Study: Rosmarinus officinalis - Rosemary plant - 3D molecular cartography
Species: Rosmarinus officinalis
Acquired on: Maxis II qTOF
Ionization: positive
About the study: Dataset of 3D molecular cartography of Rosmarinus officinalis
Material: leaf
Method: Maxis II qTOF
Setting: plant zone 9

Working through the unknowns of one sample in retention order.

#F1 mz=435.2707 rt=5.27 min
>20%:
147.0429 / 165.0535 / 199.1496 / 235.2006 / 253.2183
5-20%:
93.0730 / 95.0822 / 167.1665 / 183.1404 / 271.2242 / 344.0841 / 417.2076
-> Tentative composition C23H40NaO6+.

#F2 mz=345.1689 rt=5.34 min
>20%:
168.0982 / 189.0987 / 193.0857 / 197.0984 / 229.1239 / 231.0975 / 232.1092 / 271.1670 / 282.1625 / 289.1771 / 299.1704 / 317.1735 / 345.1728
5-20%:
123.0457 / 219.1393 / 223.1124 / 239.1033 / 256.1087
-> Mass differences fit CO to 317.1735, C2H2O3 to 271.1670. No formula scored well. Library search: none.

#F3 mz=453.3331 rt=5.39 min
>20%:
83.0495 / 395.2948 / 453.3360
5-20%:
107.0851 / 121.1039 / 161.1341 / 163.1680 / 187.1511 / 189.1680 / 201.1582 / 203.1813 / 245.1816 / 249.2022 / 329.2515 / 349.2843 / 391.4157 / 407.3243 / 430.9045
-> Tentative composition C30H45O3+. A better scan would help confirm this.

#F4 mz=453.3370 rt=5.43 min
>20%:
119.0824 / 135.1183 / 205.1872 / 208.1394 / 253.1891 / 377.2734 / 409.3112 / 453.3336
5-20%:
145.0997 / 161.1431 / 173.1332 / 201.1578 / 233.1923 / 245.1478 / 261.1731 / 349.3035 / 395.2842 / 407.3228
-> Tentative composition C30H45O3+. Much of the strong signal is not assigned to this ion.

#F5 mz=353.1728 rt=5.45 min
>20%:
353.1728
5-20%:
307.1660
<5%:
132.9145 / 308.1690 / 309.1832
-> C20H26NaO4+; most likely C20H26O4 as [M+Na]+. No structure assigned.
Peak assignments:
- 353.1728 = precursor
- 309.1832 = C19H26NaO2+ (CO2 lost)
- 307.1660 = C19H24NaO2+ (CH2O2 lost)

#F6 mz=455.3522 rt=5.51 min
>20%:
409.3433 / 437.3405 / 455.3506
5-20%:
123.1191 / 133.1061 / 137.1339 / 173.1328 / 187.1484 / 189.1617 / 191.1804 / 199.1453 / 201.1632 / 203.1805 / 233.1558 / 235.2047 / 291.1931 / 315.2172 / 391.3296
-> The ion is C30H47O3+.

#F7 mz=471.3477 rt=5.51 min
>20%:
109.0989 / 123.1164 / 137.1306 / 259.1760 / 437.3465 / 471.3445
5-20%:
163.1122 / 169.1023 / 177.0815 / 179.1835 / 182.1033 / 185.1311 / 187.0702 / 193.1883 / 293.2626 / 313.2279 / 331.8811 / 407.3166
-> The ion is C30H47O4+.

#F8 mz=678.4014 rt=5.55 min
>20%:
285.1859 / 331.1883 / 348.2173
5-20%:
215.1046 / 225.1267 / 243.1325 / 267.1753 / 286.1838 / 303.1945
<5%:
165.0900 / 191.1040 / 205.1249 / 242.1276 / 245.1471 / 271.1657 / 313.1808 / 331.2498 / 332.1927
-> Tentatively Carnosol, CC(C)c1cc2c(c(O)c1O)C13CCCC(C)(C)C1CC2OC3=O or a related isomer (C20H26O4, [2M+NH4]+). Class: Prenol lipids. This ion alone may not settle the call.
Peak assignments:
- 348.2173 = C20H30NO4+
- 331.1883 = C20H27O4+
- 313.1808 = C20H25O3+
- 303.1945 = C19H27O3+
- 285.1859 = C19H25O2+
- 225.1267 = C16H17O+

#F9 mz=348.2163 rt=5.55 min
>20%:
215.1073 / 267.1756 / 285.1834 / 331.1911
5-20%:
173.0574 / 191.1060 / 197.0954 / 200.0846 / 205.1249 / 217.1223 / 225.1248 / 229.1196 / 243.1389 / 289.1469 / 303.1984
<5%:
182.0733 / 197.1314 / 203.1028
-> Likely Carnosol, CC(C)c1cc2c(c(O)c1O)C13CCCC(C)(C)C1CC2OC3=O or a close isomer (C20H26O4, [M+NH4]+).
Chance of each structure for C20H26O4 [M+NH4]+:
- 49% Carnosol, CC(C)c1cc2c(c(O)c1O)C13CCCC(C)(C)C1CC2OC3=O
- 12% CC(C)c1cc(O)c2c(c1O)C1CC3C(C)(C)CCCC23C(=O)O1
- 5% CC(C)c1c(O)cc2c(c1O)C1CC3C(C)(C)CCCC23C(=O)O1
- 34% none of these
Peak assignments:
- 331.1911 = C20H27O4+ (NH3 lost)
- 285.1834 = C19H25O2+ (CH5NO2 lost)
- 217.1223 = C14H17O2+ (C6H13NO2 lost)
- 215.1073 = C14H15O2+ (C6H15NO2 lost)
- 197.1314 = C15H17+ (C5H13NO4 lost)
- 191.1060 = C12H15O2+ (C8H15NO2 lost)

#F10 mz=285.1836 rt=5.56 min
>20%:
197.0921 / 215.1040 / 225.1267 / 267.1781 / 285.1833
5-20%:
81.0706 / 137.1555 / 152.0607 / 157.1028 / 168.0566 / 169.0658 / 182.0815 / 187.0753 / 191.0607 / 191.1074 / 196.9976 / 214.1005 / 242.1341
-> The ion is C19H25O2+. A better scan would help confirm this.

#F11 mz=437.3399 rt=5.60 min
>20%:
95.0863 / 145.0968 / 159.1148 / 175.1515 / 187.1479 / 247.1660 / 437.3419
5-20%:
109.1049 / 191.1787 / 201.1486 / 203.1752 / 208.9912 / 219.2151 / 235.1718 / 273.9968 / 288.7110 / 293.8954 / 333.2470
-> The ion is C30H45O2+. Much of the strong signal is not assigned to this ion.

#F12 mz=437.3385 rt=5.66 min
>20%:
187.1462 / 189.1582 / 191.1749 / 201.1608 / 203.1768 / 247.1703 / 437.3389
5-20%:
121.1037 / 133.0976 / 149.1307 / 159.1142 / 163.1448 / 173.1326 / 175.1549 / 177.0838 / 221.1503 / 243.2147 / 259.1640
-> The ion is C30H45O2+. A better scan would help confirm this. Much of the strong signal is not assigned to this ion.

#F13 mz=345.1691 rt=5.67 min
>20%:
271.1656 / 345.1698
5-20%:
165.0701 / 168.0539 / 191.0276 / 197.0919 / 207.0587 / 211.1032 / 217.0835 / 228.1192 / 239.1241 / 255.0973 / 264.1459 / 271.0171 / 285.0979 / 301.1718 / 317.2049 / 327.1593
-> The ion is C20H25O5+. Much of the strong signal is not assigned to this ion.

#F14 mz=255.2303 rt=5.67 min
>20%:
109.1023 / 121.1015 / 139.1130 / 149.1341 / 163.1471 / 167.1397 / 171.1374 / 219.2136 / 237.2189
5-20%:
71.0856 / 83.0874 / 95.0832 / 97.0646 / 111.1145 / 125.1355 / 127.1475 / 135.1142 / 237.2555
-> The ion is C16H31O2+. A better scan would help confirm this.

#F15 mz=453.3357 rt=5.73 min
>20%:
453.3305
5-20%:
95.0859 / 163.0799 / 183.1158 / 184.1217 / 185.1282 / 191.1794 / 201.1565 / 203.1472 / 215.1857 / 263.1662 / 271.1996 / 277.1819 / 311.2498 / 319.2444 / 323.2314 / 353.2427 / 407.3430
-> Small ions: 95.0859 C7H11+. No formula scored well. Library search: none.

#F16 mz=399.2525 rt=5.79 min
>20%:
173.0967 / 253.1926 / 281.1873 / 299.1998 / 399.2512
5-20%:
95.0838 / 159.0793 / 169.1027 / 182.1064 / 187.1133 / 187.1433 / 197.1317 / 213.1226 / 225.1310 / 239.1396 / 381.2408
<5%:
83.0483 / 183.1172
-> [M+H-H2O]+ of C25H36O5; best candidate, uncertain: vibsanin B, CC(C)=CCCC1(C)C=CC(OC(=O)C=C(C)C)C(C)(O)C=CC(=O)C(CO)=CC1. A better scan would help confirm this.
Chance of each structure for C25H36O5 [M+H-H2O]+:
- 64% vibsanin B, CC(C)=CCCC1(C)C=CC(OC(=O)C=C(C)C)C(C)(O)C=CC(=O)C(CO)=CC1
- 36% none of these
Peak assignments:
- 399.2512 = precursor
- 381.2408 = C25H33O3+ (H2O lost)
- 299.1998 = C20H27O2+ (C5H8O2 lost)
- 197.1317 = C15H17+
- 183.1172 = C14H15+
- 173.0967 = C12H13O+
- 159.0793 = C11H11O+
- 83.0483 = C5H7O+

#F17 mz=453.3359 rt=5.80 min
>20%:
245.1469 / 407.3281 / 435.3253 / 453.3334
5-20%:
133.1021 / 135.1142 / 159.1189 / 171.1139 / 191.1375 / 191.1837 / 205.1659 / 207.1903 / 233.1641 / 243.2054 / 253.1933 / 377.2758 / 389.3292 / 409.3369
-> The ion is C30H45O3+.

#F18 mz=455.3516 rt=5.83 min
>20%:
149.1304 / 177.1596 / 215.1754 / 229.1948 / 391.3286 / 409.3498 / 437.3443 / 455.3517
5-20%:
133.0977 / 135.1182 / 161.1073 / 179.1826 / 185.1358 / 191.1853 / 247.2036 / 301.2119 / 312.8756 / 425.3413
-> The ion is C30H47O3+.

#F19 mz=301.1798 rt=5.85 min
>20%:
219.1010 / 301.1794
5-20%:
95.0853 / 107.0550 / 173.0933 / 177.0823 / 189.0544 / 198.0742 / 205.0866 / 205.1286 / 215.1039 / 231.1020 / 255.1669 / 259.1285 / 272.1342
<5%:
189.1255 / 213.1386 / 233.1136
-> The ion is C19H25O3+.

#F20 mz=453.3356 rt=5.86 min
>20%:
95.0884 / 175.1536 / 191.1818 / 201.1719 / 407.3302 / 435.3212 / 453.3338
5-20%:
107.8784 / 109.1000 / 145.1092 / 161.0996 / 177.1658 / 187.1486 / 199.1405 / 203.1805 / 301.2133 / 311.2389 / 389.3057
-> The ion is C30H45O3+.

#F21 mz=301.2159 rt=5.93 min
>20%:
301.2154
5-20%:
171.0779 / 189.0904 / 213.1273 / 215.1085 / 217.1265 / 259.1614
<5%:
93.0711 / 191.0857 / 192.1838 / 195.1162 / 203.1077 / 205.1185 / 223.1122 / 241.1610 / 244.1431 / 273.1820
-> Tentative composition C20H29O2+.

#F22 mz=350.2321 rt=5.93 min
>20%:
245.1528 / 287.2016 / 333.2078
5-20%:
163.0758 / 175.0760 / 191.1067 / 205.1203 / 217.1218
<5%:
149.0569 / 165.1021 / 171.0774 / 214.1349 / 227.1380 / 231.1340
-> Likely Carnosic acid, CC(C)c1cc2c(c(O)c1O)C1(C(=O)O)CCCC(C)(C)C1CC2 (C20H28O4, [M+NH4]+). Class: Prenol lipids.
Chance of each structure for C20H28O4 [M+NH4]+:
- 72% Carnosic acid, CC(C)c1cc2c(c(O)c1O)C1(C(=O)O)CCCC(C)(C)C1CC2
- 7% CC(C)c1cc(O)c2c(c1O)CCC1C(C)(C)CCCC21C(=O)O
- 5% CC(C)c1cc2c(c(O)c1O)C1(OC=O)CCCC(C)(C)C1CC2
- 16% none of these
Peak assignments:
- 287.2016 = C19H27O2+ (piece *C12CCCC(C)(C)C1CCc1cc(C(C)C)c(O)c(O)c12)
- 245.1528 = C16H21O2+ (C4H11NO2 lost)
- 217.1218 = C14H17O2+ (C6H15NO2 lost)
- 191.1067 = C12H15O2+ (C8H17NO2 lost)
- 163.0758 = C10H11O2+ (C10H21NO2 lost)

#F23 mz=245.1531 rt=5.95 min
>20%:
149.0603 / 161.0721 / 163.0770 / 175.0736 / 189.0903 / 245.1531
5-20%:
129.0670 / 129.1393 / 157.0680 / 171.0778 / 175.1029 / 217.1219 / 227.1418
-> The ion is C16H21O2+. May be an in-source fragment.

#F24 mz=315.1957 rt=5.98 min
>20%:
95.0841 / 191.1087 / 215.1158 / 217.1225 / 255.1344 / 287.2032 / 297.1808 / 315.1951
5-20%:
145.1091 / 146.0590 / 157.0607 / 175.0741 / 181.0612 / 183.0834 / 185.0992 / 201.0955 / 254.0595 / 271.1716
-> Tentative composition C20H27O3+.

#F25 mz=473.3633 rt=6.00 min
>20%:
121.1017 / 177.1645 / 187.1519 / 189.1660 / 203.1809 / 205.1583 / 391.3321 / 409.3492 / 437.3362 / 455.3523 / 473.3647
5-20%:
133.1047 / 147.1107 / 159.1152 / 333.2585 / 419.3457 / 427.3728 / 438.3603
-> Mass differences fit H2O to 455.3523. Small ions: 121.1017 C9H13+. No formula scored well. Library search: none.
